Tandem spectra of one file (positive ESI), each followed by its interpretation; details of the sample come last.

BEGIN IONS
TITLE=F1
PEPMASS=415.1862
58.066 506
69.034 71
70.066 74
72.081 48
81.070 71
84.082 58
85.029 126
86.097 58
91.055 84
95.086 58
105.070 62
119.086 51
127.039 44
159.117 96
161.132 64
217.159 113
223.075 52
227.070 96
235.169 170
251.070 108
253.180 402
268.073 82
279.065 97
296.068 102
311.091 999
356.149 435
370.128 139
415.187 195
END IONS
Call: Ion formula probably C22H27N2O6+. Collision energy 27.5.

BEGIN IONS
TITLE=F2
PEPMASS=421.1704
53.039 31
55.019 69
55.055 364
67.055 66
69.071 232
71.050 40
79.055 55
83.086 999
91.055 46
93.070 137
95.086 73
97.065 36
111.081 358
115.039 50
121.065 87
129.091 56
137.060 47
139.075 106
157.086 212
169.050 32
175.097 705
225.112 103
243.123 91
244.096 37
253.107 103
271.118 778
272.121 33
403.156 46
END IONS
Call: Ion formula probably C18H29O11+. Collision energy 27.5.

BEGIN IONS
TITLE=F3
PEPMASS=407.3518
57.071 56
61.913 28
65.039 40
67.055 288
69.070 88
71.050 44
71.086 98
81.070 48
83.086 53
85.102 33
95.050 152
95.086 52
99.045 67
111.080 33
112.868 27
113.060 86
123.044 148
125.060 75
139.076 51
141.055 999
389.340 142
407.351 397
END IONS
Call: Ion C26H47O3+, likely [M+H]+ of C26H46O3; structure open. Collision energy 27.5.
Candidates for C26H46O3 [M+H]+, with the chance of each: 2-heptadecyl-4-hydroxy-2,3,4,6,7,8-hexahydrochromen-5-one, CCCCCCCCCCCCCCCCCC1CC(O)C2=C(CCCC2=O)O1, p=0.11 | CC(C)CCCC(C)CCCC(C)CCCC1(C)CCC2=C(CCC(O)C2=O)O1 (in silico), p=0.07 | 3-henicos-1-enyloxane-2,6-dione, CCCCCCCCCCCCCCCCCCCC=CC1CCC(=O)OC1=O, p=0.03 | something else, p=0.79

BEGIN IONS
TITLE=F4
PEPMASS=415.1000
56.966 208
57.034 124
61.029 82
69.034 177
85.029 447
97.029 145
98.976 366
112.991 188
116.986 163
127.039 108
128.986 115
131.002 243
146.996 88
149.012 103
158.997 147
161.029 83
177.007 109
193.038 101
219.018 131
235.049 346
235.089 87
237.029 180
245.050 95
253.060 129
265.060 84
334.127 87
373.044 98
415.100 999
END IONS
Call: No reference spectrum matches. Formula: undetermined. By mass alone: 127.039 C6H7O3+, 97.029 C5H5O2+. Collision energy 27.5.

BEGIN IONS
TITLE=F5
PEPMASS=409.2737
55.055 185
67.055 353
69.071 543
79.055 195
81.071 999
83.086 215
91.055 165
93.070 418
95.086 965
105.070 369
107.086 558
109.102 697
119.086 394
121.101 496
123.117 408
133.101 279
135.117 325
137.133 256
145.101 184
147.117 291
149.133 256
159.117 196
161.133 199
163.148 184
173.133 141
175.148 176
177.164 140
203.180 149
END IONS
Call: Fragment formulas: 95.086 C7H11+, 81.071 C6H9+. Ion formula probably C27H37O3+. Collision energy 27.5.

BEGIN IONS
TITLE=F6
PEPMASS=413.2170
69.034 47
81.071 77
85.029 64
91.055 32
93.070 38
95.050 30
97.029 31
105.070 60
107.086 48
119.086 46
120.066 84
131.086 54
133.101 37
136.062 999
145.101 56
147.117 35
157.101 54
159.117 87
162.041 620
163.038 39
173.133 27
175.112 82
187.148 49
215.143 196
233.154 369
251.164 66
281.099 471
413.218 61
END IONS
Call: Ion formula probably C21H33O8+. Much of the strong signal is not assigned to this ion. Collision energy 27.5.

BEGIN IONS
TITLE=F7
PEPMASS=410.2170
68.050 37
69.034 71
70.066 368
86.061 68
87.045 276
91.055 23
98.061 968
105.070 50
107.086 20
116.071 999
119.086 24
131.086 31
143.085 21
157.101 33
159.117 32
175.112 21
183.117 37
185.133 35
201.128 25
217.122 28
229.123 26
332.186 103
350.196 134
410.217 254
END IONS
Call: Ion C21H32NO7+, likely [M+H]+ of C21H31NO7; structure open. Collision energy 27.5.

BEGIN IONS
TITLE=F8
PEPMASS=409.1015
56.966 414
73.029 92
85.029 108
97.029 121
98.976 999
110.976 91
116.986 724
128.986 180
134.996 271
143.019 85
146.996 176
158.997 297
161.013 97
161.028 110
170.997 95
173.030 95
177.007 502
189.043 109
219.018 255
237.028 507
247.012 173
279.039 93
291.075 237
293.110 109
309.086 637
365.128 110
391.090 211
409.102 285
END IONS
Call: Likely calcium adduct ion: CaC14H25O11+. Collision energy 27.5.

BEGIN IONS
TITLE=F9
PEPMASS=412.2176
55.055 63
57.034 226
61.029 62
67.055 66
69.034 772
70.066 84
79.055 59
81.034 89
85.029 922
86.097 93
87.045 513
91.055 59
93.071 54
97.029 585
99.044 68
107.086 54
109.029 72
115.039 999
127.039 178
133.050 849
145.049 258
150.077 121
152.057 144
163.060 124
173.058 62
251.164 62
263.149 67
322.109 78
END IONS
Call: Fragments: 115.039 C5H7O3+, 85.029 C4H5O2+. Tentatively CC(C)=CCCOC1OC(COC2OCC(O)(CO)C2O)C(O)C(O)C1O or a related isomer (C17H30O10, [M+NH4]+). Likely class: Fatty Acyls. Collision energy 27.5.

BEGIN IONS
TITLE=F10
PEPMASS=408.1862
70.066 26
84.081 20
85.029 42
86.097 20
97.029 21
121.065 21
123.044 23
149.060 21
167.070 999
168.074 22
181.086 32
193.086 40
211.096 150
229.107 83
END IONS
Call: Main product ions: 211.096 C11H15O4+, 167.070 C9H11O3+. Tentatively COc1cc(CC(O)CO)cc(OC)c1OC1OC(CO)C(O)C(O)C1O or a related isomer (C17H26O10, [M+NH4]+). Collision energy 27.5.
Candidates for C17H26O10 [M+NH4]+, with the chance of each: COc1cc(CC(O)CO)cc(OC)c1OC1OC(CO)C(O)C(O)C1O, p=0.51 | Todatriol glucoside, COc1cc(CC(O)COC2OC(CO)C(O)C(O)C2O)cc(O)c1OC, p=0.10 | COc1cc(CC(O)COC2OC(CO)C(O)C(O)C2O)cc(OC)c1O, p=0.06 | something else, p=0.33

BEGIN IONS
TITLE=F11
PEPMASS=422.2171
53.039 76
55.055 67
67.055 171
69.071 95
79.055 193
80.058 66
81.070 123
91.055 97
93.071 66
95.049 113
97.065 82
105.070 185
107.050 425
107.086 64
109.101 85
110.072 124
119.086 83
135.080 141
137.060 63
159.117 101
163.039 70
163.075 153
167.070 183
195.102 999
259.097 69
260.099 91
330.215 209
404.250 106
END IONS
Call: Ion C22H32NO7+, likely [M+NH4]+ of C22H28O7; structure open. Collision energy 27.5.
Candidates for C22H28O7 [M+NH4]+, with the chance of each: COc1cc(CC(C)Oc2c(OC)cc(C=CCO)cc2OC)cc(OC)c1O (in silico), p=0.11 | C=CCc1cc(OC)c(OC(C)C(O)c2cc(OC)c(O)c(OC)c2)c(OC)c1, p=0.09 | something else, p=0.80

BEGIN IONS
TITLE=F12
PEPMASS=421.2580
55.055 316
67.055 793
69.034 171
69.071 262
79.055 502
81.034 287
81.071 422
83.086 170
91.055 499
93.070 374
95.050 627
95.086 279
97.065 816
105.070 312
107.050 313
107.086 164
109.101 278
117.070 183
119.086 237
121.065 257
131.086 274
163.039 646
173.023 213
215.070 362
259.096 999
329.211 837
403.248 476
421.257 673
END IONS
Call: Assigned ions: 329.211 C21H29O3+, 97.065 C6H9O+, 67.055 C5H7+. Ion formula C24H37O6+; adduct and structure open. Collision energy 27.5.

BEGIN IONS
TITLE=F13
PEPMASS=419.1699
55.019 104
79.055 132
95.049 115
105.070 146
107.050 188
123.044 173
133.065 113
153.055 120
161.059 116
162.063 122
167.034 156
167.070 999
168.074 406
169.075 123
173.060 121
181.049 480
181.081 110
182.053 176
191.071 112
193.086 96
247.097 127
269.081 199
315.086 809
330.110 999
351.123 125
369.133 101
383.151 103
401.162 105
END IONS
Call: [M+H]+ of C22H26O8; probably syringaresinol, COc1cc(C2OCC3C(c4cc(OC)c(O)c(OC)c4)OCC23)cc(OC)c1O or a near isomer. Collision energy 27.5.
Candidates for C22H26O8 [M+H]+, with the chance of each: syringaresinol, COc1cc(C2OCC3C(c4cc(OC)c(O)c(OC)c4)OCC23)cc(OC)c1O, p=0.47 | something else, p=0.53

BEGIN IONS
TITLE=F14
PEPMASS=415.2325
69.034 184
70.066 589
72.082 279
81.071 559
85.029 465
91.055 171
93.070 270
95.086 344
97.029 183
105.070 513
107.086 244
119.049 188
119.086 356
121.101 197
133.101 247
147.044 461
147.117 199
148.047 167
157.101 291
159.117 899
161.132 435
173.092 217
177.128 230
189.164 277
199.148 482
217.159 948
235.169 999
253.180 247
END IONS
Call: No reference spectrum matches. Formula: undetermined. Neutral losses: C6H10O5 to 253.180, C6H12O6 to 235.169. By mass alone: 161.132 C12H17+, 159.117 C12H15+, 119.086 C9H11+, 105.070 C8H9+, 95.086 C7H11+. Collision energy 27.5.

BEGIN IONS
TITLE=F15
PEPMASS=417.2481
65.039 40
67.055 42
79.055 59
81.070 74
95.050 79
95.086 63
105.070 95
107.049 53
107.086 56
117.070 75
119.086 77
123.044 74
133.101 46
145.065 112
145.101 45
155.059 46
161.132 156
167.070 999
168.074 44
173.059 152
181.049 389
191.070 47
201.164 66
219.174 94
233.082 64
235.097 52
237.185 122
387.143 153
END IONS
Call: Ion formula probably C21H37O8+. Collision energy 27.5.

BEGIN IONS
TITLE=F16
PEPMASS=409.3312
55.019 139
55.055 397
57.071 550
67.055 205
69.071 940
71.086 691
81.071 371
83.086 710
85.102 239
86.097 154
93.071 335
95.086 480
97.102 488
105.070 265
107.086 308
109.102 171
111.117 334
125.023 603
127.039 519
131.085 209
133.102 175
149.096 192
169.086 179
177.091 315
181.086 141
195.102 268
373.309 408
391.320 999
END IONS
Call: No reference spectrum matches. Formula: undetermined. Neutral losses: H2O to 391.320. By mass alone: 127.039 C6H7O3+, 125.023 C6H5O3+, 111.117 C8H15+, 97.102 C7H13+, 95.086 C7H11+. Collision energy 27.5.

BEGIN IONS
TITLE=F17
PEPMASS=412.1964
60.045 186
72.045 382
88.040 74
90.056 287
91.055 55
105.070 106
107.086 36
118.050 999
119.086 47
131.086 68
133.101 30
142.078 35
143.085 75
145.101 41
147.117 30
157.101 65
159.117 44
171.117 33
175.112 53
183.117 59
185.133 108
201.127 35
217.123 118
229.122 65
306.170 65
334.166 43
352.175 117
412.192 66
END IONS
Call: Ion formula probably C20H30NO8+. Collision energy 27.5.

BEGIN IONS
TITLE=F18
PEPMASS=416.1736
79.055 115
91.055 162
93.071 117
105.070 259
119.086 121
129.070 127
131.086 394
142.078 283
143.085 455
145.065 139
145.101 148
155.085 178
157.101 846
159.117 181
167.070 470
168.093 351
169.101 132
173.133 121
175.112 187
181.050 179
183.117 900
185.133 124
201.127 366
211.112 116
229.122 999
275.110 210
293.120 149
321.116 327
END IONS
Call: Assigned ions: 229.122 C15H17O2+, 183.117 C14H15+. Ion formula probably C19H30NO7S+. Likely class: Prenol lipids. Collision energy 27.5.

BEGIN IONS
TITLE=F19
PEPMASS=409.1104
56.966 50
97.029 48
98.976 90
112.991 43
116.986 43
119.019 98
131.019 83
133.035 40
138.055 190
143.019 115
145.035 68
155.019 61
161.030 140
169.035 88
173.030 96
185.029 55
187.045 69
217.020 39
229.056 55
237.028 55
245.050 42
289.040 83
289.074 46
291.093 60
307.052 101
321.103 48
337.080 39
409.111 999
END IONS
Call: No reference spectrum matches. Formula: undetermined. By mass alone: 138.055 C7H8NO2+, 97.029 C5H5O2+. Collision energy 27.5.

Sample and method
Species named by the depositors: Liriodendron chinense
Instrument: Q Exactive
Title: Reference metabolome of Liriodendron chinense, several tissues, redundant spectra removed
